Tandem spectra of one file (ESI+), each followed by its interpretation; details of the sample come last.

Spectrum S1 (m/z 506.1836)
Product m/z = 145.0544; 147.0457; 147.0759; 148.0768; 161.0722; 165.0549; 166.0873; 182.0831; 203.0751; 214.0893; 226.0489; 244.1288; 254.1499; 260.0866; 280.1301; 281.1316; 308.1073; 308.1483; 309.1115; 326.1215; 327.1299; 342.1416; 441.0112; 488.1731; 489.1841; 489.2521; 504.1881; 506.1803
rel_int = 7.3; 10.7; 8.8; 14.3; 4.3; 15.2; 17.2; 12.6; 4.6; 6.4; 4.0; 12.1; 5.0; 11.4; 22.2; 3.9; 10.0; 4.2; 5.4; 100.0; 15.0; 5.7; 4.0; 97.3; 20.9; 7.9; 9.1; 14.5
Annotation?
Mass differences fit H2O to 488.1731, C6H12O6 to 326.1215. Fragments with one fitting formula: 166.0873 C9H12NO2+, 147.0759 C5H11N2O3+. Retention time: 0.4 min.

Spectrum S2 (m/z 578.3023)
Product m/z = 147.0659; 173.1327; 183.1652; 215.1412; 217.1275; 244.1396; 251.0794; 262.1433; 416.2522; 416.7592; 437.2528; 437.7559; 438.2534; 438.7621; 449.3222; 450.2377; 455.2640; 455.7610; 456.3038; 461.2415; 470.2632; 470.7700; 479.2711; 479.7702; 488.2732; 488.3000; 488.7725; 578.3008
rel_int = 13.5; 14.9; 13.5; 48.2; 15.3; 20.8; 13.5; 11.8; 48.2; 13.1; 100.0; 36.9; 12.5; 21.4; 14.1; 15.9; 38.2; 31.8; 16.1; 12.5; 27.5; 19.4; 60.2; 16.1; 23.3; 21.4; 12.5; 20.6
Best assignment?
Fragments with one fitting formula: 173.1327 C13H17+. Retention time: 0.5 min.

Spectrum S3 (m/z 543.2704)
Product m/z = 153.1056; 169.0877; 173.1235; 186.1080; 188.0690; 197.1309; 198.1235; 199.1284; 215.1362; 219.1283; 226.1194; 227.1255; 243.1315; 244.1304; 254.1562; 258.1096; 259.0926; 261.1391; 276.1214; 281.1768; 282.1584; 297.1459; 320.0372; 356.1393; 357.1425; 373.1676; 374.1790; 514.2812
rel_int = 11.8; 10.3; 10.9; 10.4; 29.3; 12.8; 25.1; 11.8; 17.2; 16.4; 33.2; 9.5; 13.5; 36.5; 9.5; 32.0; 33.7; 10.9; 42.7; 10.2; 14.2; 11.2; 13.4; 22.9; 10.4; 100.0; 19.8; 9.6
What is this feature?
No annotation. Retention time: 0.5 min.

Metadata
Sample origin: Pseudomonas psychrophila
Preparation in this study: Culture on 10% cheese curd agar 3 days, acetonitrile extraction with sonication 1 h, dried, redissolved in methanol; UPLC C18, water/ACN 0.1% formic acid gradient 10-100% B; Bruker compact or Impact II qTOF.
Extract: acetonitrile
Strain: JB418
Method: Bruker compact qTOF, 90% methanol
Medium: 10% cheese curd agar
Title: 20200311 Pseudomonas psychrophila sp JB418 MS2
Accession: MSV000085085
